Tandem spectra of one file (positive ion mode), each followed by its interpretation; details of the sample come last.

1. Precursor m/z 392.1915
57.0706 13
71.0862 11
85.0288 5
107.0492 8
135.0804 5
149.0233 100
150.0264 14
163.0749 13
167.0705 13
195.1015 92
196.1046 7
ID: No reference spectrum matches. Formula: undetermined. Low-mass fragments fit 107.0492 C7H7O+, 85.0288 C4H5O2+, 71.0862 C5H11+, 57.0706 C4H9+. Retention time: 1.6 min.

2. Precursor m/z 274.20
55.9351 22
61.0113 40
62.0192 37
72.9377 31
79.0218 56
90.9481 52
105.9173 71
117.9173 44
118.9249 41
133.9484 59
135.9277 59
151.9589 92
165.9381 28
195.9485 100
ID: Reads as inorganic or metal-containing ion. Confidence 0.80. Retention time: 1.7 min.

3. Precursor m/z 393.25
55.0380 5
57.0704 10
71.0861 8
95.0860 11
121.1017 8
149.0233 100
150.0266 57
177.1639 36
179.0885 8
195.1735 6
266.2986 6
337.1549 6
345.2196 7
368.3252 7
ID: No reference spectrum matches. Formula: undetermined. Low-mass fragments fit 95.0860 C7H11+, 71.0861 C5H11+, 57.0704 C4H9+. Retention time: 1.8 min.

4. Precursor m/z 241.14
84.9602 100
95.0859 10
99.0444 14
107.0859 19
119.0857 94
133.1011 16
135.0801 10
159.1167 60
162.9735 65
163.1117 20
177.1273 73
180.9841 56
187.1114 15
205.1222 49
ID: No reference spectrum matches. Formula: undetermined. Retention time: 1.8 min.

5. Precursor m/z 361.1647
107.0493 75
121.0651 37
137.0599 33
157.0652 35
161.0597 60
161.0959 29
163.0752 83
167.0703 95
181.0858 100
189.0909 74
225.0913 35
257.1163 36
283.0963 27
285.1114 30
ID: The ion at 181.0858 would be the monomer if this is a proton-bound dimer. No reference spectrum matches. Formula: undetermined. Low-mass fragments fit 121.0651 C8H9O+, 107.0493 C7H7O+. Retention time: 1.8 min.

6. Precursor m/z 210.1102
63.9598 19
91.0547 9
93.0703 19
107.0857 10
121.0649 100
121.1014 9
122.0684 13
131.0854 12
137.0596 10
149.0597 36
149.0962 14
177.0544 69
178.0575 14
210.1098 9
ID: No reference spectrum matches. Formula: undetermined. Retention time: 1.8 min.

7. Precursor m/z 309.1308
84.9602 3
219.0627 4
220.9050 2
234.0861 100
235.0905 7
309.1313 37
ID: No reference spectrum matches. Formula: undetermined. Retention time: 1.8 min.

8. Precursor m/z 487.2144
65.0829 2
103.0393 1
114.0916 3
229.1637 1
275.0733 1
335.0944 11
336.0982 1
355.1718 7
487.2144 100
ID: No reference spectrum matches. Formula: undetermined. Low-mass fragments fit 114.0916 C6H12NO+, 103.0393 C4H7O3+. Retention time: 1.9 min.

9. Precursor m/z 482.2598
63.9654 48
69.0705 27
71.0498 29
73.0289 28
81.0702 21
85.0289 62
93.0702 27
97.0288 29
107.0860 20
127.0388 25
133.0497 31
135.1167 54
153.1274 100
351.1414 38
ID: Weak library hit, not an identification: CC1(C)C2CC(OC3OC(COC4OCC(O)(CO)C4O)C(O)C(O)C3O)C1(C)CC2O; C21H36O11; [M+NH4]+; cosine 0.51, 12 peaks. Formula: undetermined. Low-mass fragments fit 153.1274 C10H17O+, 133.0497 C5H9O4+, 107.0860 C8H11+, 97.0288 C5H5O2+, 93.0702 C7H9+, 85.0289 C4H5O2+, 81.0702 C6H9+, 73.0289 C3H5O2+, 71.0498 C4H7O+, 69.0705 C5H9+. Retention time: 1.9 min.

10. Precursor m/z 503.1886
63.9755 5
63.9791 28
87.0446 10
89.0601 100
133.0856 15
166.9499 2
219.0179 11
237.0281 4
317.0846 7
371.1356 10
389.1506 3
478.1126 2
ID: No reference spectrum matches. Formula: undetermined. Low-mass fragments fit 89.0601 C4H9O2+, 87.0446 C4H7O2+. Retention time: 1.9 min.

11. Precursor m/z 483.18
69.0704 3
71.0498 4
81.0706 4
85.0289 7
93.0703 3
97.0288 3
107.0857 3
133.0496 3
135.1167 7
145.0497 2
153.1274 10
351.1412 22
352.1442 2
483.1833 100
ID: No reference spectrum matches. Formula: undetermined. Low-mass fragments fit 153.1274 C10H17O+, 107.0857 C8H11+, 97.0288 C5H5O2+, 93.0703 C7H9+, 85.0289 C4H5O2+, 81.0706 C6H9+, 71.0498 C4H7O+, 69.0704 C5H9+. Retention time: 1.9 min.

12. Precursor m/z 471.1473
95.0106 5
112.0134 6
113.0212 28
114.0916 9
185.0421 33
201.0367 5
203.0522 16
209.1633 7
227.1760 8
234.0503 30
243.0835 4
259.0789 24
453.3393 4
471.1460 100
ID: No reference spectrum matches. Formula: undetermined. Low-mass fragments fit 114.0916 C6H12NO+. Retention time: 2.0 min.

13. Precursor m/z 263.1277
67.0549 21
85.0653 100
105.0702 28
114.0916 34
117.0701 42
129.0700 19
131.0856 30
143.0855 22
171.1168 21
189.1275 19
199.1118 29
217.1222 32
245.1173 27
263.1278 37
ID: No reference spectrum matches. Formula: undetermined. Low-mass fragments fit 171.1168 C13H15+, 143.0855 C11H11+, 131.0856 C10H11+, 129.0700 C10H9+, 117.0701 C9H9+, 114.0916 C6H12NO+, 105.0702 C8H9+, 85.0653 C5H9O+, 67.0549 C5H7+. Retention time: 2.0 min.

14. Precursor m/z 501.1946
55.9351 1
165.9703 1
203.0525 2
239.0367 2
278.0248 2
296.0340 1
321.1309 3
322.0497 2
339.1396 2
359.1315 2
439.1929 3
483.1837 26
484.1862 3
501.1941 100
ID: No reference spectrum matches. Formula: undetermined. Retention time: 2.0 min.

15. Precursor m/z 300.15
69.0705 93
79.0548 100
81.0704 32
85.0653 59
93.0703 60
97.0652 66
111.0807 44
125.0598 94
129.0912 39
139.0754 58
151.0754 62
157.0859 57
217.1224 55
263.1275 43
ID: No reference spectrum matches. Formula: undetermined. Low-mass fragments fit 97.0652 C6H9O+, 93.0703 C7H9+, 85.0653 C5H9O+, 81.0704 C6H9+, 79.0548 C6H7+, 69.0705 C5H9+. Retention time: 2.0 min.

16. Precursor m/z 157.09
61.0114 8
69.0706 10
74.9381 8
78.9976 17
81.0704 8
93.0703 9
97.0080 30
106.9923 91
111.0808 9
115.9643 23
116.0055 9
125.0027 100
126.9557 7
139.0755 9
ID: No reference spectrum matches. Formula: undetermined. Retention time: 2.0 min.

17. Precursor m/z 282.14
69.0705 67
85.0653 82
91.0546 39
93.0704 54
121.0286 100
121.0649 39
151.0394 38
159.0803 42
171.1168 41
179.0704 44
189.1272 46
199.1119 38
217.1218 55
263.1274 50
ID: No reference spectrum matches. Formula: undetermined. Low-mass fragments fit 69.0705 C5H9+. Retention time: 2.0 min.

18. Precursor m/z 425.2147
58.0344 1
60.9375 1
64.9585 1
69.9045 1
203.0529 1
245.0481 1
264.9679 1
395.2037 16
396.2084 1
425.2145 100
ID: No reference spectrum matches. Formula: undetermined. Retention time: 2.0 min.

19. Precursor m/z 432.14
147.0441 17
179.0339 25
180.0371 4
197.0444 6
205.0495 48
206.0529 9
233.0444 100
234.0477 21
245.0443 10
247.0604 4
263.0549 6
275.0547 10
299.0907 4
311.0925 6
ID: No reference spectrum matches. Formula: undetermined. Retention time: 2.1 min.

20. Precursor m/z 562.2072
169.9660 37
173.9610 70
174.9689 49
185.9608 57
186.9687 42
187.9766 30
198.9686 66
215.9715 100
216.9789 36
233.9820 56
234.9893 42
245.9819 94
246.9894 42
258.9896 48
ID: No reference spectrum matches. Formula: undetermined. Retention time: 2.1 min.

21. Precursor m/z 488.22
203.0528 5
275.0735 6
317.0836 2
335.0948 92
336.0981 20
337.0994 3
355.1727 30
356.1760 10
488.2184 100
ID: Likely formula C21H36O11 ([M+Na]+, ion C21H36NaO11+). What was isolated is the M+1 isotope of that ion. Confidence 0.74. Retention time: 2.1 min.

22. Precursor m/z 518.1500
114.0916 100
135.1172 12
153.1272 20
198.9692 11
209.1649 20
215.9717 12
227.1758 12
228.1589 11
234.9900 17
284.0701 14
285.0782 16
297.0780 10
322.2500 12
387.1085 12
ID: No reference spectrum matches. Formula: undetermined. Low-mass fragments fit 114.0916 C6H12NO+. Retention time: 2.1 min.

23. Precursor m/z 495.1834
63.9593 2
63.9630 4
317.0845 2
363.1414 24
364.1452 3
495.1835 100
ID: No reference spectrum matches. Formula: undetermined. Retention time: 2.2 min.

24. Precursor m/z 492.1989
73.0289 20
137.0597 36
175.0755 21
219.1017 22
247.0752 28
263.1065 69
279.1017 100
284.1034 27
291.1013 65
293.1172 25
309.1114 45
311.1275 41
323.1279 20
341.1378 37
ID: Reads as metal adduct ion. Confidence 0.53. Retention time: 2.2 min.

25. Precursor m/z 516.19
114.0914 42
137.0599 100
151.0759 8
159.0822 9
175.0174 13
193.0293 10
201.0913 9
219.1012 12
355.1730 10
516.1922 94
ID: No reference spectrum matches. Formula: undetermined. Low-mass fragments fit 151.0759 C9H11O2+, 114.0914 C6H12NO+. Retention time: 2.2 min.

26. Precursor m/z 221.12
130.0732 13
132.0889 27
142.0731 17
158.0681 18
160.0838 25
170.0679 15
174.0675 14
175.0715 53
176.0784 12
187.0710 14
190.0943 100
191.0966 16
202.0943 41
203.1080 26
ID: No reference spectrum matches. Formula: undetermined. Retention time: 2.2 min.

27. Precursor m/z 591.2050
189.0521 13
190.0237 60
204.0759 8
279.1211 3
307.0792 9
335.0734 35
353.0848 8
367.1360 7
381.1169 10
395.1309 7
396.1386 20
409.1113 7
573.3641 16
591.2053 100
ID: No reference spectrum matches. Formula: undetermined. Retention time: 2.2 min.

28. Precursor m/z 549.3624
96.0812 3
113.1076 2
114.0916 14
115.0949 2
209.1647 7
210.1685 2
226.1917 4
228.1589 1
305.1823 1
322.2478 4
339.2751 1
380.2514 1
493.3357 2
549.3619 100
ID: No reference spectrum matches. Formula: undetermined. Low-mass fragments fit 114.0916 C6H12NO+, 113.1076 C6H13N2+, 96.0812 C6H10N+. Retention time: 2.3 min.

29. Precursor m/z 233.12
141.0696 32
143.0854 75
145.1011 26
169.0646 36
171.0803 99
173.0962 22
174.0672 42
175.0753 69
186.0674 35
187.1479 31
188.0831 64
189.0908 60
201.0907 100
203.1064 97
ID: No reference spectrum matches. Formula: undetermined. Retention time: 2.4 min.

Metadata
Source: Euphorbiaceae
Instrument: Q-Exactive Plus
Preparation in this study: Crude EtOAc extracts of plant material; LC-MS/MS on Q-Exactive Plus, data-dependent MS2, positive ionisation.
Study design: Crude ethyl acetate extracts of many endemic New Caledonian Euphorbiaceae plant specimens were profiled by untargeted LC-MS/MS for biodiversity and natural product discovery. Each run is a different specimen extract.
Setting: New Caledonia
Material: plant crude extract
Method: Q-Exactive Plus, ddMS2, positive mode
Extract: ethyl acetate
Dataset: New Caledonian Euphorbiaceae part2
